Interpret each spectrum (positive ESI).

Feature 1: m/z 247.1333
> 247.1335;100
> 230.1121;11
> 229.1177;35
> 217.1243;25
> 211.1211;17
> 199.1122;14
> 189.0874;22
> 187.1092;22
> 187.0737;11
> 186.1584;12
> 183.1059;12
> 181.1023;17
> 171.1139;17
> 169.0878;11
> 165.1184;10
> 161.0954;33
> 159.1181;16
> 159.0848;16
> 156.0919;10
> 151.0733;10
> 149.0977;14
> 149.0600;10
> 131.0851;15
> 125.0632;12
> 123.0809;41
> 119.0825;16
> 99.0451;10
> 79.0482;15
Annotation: Composition C15H19O3+; not identified further. Retention 140 s.

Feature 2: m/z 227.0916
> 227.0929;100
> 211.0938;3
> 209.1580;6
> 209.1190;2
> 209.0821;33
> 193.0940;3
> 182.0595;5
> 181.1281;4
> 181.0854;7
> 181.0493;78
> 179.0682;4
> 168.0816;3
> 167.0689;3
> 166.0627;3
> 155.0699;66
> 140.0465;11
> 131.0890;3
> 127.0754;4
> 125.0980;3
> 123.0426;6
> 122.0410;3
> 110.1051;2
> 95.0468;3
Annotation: Losses from the precursor: C2H6O to 181.0493. Fragments with one fitting formula: 155.0699 C8H11O3+, 127.0754 C7H11O2+. No formula scored well. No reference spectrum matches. Retention 128 s.

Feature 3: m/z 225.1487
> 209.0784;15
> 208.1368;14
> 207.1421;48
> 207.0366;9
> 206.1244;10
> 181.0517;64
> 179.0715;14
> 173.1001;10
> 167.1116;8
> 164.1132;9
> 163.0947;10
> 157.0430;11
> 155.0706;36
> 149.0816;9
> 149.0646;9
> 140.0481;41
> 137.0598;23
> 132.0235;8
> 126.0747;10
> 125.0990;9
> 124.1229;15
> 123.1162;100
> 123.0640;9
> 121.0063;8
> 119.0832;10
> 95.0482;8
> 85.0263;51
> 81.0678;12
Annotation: Composition C13H21O3+; not identified further. Retention 125 s.

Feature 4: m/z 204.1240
> 204.1251;10
> 187.0965;100 C9H15O4+
> 169.0864;51 C9H13O3+
> 151.0728;19
> 141.0912;18 C8H13O2+
> 135.0818;3
> 124.0849;8
> 123.0788;28
Annotation: Ion C9H18NO4+, likely [M+NH4]+ of C9H14O4; structure open. This scan alone may not settle the call. Confidence 0.86. Retention 128 s.

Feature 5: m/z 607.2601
> 605.2330;13
> 604.9600;4
> 407.2210;5 C26H31O4+
> 346.1570;5
> 343.0810;5
> 325.1568;6 C24H21O+
> 323.1484;13 C17H23O6+
> 318.6759;5
> 305.1719;5
> 283.1553;6
> 281.1348;7
> 266.1504;14 C15H22O4+•
> 265.1419;100 C15H21O4+
> 263.1473;5 C12H23O6+
> 247.1340;12
> 245.1343;9
> 235.1294;5
> 227.0885;4
> 225.1206;6
> 218.1239;6
> 193.0867;7
> 191.0744;5
> 182.0531;11
> 181.0495;36 C9H9O4+
> 168.0775;5
> 167.1021;5
> 163.0691;6
> 159.0801;8 C11H11O+
Annotation: Ion C27H43O15+, likely [M+H]+ of C27H42O15; structure open. This scan alone may not settle the call. Confidence 0.74. Retention 138 s.

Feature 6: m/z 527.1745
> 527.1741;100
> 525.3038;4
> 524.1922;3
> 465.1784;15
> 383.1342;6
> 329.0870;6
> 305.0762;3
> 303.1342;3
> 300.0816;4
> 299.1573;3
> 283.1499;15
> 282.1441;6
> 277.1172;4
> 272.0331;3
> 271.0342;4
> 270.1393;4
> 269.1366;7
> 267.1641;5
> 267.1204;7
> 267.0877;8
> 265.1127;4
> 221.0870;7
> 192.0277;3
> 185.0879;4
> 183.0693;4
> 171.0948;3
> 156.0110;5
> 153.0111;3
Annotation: Tentative composition C22H32NaO13+. This scan alone may not settle the call. Retention 133 s.

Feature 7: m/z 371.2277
> 371.2276;54 precursor
> 369.6635;6
> 369.1894;8
> 364.0250;5
> 356.3794;5
> 354.2043;5
> 340.1965;6
> 281.1393;6
> 267.0567;5
> 255.1541;4
> 243.0719;4
> 231.1321;4
> 221.1432;7
> 179.1165;6
> 177.1124;30 C8H17O4+
> 171.0670;4
> 167.0728;4
> 166.0713;4
> 161.0984;5
> 151.0359;5
> 134.0909;8
> 133.0843;100
> 131.0726;9
> 119.0843;4 C9H11+
> 118.0864;4
> 109.0653;5 C7H9O+
> 99.0403;4
> 89.0591;74 C4H9O2+
Annotation: Tentative composition C16H35O9+. Confidence 0.84. Retention 134 s.

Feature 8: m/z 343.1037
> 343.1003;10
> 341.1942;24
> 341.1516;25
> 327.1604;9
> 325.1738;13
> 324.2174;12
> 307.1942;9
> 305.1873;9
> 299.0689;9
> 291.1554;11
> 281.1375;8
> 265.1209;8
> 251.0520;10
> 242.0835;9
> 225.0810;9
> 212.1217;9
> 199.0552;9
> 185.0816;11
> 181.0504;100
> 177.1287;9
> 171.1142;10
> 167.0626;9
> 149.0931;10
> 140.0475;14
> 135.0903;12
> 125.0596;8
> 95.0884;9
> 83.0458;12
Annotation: Composition C15H19O9+; not identified further. This scan alone may not settle the call. Retention 137 s.

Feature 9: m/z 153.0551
> 153.0546;100 precursor
> 139.0248;3
> 136.0372;2
> 135.0661;3
> 135.0448;2 C8H7O2+ methylenedioxybenzyl or methoxybenzoyl
> 131.0349;3
> 130.9851;2
> 128.0647;2
> 127.0981;2
> 126.0573;2
> 125.0964;2
> 125.0597;52 C7H9O2+
> 124.0490;2
> 123.0719;2
> 113.9696;2
> 111.0413;6
> 110.0337;3
> 109.0973;2
> 107.0820;3
> 107.0599;2
> 104.0098;2
> 97.0620;2
> 95.0509;2
> 94.0344;2
> 93.0685;2
> 93.0324;32 C6H5O+
> 92.0214;2
> 83.0507;3
Annotation: Likely Vanillin, COc1cc(C=O)ccc1O (C8H8O3, [M+H]+). This scan alone may not settle the call. Confidence 0.81. Retention 129 s.
Chance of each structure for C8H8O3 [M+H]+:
  Vanillin, COc1cc(C=O)ccc1O: 81%
  none of these: 19%

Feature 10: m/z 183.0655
> 183.0654;83 precursor
> 173.0816;4
> 167.1066;4
> 165.0889;8
> 159.9683;4
> 155.0705;100 C8H11O3+
> 141.9576;14
> 140.0484;15
> 139.9813;3
> 131.9711;3
> 131.0813;3
> 123.0812;5
> 123.0440;82 C7H7O2+
> 95.0494;26 C6H7O+
Annotation: Likely Syringaldehyde, COc1cc(C=O)cc(OC)c1O (C9H10O4, [M+H]+). Class: Phenols. This scan alone may not settle the call. Confidence 0.76. Retention 141 s.
Chance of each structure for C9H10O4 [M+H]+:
  Syringaldehyde, COc1cc(C=O)cc(OC)c1O: 76%
  none of these: 24%

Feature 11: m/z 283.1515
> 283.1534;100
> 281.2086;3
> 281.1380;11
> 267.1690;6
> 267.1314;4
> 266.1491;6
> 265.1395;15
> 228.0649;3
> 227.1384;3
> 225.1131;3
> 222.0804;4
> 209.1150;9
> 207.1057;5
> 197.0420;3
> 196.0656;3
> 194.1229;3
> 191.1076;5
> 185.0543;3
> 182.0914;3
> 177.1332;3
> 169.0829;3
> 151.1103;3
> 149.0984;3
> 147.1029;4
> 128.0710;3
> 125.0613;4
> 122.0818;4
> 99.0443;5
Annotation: Losses from the precursor: H2O to 265.1395. Fragments with one fitting formula: 99.0443 C5H7O2+. No formula scored well. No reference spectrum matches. Retention 131 s.

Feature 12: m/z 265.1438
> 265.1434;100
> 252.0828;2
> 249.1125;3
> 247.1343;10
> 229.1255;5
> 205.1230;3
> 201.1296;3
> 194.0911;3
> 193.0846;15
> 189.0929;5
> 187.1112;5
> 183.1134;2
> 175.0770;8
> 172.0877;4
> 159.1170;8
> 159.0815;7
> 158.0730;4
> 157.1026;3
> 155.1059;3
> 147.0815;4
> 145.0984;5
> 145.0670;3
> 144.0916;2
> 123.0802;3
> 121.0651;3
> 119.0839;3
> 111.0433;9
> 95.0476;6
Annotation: Composition C15H21O4+; not identified further. This scan alone may not settle the call. Retention 138 s.

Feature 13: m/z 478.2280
> 329.1631;8
> 295.1014;13 C11H19O9+
> 263.1301;11
> 259.0774;14
> 250.0807;7
> 246.1158;7
> 245.1176;13 C15H17O3+
> 241.0694;7 C11H13O6+
> 233.1189;9
> 233.0749;7
> 209.1162;11 C12H17O3+
> 191.1086;13
> 173.0946;9
> 173.0613;10
> 167.1073;7 C10H15O2+
> 163.0587;11
> 157.0865;7 C8H13O3+
> 150.0750;14 C5H12NO4+
> 149.0965;24 C10H13O+
> 149.0589;25 C9H9O2+
> 145.0490;15 C6H9O4+
> 137.0582;15
> 133.0493;100 C5H9O4+
> 127.0382;9 C6H7O3+
> 115.0394;32 C5H7O3+
> 107.0478;15
> 97.0294;15
> 85.0267;16
Annotation: Likely CC(CCc1ccc(O)cc1)OC1OC(COC2OCC(O)(CO)C2O)C(O)C(O)C1O or a close isomer (C21H32O11, [M+NH4]+). Class: Fatty Acyls. Confidence 0.80. Retention 142 s.
Chance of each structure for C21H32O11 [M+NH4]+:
  CC(CCc1ccc(O)cc1)OC1OC(COC2OCC(O)(CO)C2O)C(O)C(O)C1O: 47%
  CC(CCc1ccc(O)cc1)OC1OC(COC2OC(CO)C(O)C2O)C(O)C(O)C1O: 4%
  CC(CCc1ccc(O)cc1)OC1OC(COC2OCC(O)C(O)C2O)C(O)C(O)C1O: 3%
  none of these: 46%

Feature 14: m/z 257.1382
> 247.0973;6
> 239.1330;15
> 230.0807;6
> 223.1389;7
> 221.1186;13
> 209.0979;8
> 183.1007;10 C10H15O3+
> 181.0836;13
> 179.1064;6 C11H15O2+
> 175.0764;9
> 172.9586;7
> 172.0225;7
> 170.0791;7
> 166.0993;11 C10H14O2+•
> 165.0905;39 C10H13O2+
> 165.0674;8
> 162.0972;6
> 157.1133;7
> 150.0628;7
> 138.0628;7
> 137.0590;100 C8H9O2+
> 133.0643;36 C9H9O+
> 133.0202;8
> 131.0484;6 C9H7O+
> 124.0483;7
> 117.0692;6 C9H9+
> 115.0771;7
> 105.0703;29 C8H9+
Annotation: Tentative composition C13H21O5+. Confidence 0.87. Retention 124 s.

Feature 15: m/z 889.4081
> 446.2094;6
> 445.2069;23 C21H33O10+
> 283.1544;7 C15H23O5+
> 266.1467;14
> 265.1434;100 C15H21O4+
> 247.1328;16 C15H19O3+
> 217.1227;6 C14H17O2+
> 193.0863;6 C11H13O3+
Annotation: Tentative composition C42H65O20+. Confidence 0.68. Retention 140 s.

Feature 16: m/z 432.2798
> 432.2791;24 precursor
> 417.2507;3
> 416.2507;15
> 415.2529;100 C18H39O10+
> 371.2265;5 C16H35O9+
> 327.2039;5
> 303.0863;15
> 265.1603;3
> 221.1316;6 C17H17+
> 177.1113;18 C8H17O4+
> 151.0385;3
> 133.0853;21 C6H13O3+
> 89.0579;27
Annotation: Likely Nonaethylene glycol, OCCOCCOCCOCCOCCOCCOCCOCCOCCO (C18H38O10, [M+NH4]+). Class: Organooxygen compounds. Confidence 0.83. Retention 141 s.
Chance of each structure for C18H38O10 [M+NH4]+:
  Nonaethylene glycol, OCCOCCOCCOCCOCCOCCOCCOCCOCCO: 83%
  none of these: 17%

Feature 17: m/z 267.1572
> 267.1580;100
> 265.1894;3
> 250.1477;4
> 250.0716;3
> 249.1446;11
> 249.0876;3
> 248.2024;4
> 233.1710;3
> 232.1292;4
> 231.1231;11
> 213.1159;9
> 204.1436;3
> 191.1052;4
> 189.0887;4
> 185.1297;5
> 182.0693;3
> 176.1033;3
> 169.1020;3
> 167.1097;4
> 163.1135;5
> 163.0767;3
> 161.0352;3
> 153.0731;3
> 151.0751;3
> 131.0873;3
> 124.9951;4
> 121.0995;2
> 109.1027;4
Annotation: Losses from the precursor: C6H10O4 to 121.0995. No formula scored well. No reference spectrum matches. Retention 143 s.

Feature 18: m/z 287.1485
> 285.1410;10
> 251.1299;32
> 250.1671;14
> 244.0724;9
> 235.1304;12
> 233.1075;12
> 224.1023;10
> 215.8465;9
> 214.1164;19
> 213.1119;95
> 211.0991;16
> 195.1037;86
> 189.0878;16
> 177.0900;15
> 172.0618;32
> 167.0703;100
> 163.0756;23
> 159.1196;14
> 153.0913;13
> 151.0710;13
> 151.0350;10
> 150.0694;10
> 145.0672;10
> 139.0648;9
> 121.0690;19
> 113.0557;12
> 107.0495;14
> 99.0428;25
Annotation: Tentative composition C14H23O6+. Retention 137 s.

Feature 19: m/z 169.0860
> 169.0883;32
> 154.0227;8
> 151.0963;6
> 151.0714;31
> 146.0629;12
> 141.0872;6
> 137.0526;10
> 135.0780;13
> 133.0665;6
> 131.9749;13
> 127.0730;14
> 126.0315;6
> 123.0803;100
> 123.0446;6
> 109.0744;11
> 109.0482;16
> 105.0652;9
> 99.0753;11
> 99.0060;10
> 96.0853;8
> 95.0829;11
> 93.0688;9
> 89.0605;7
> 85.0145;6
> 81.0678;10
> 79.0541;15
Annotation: Ion C9H13O3+, likely [M+H]+ of C9H12O3; structure open. Retention 128 s.
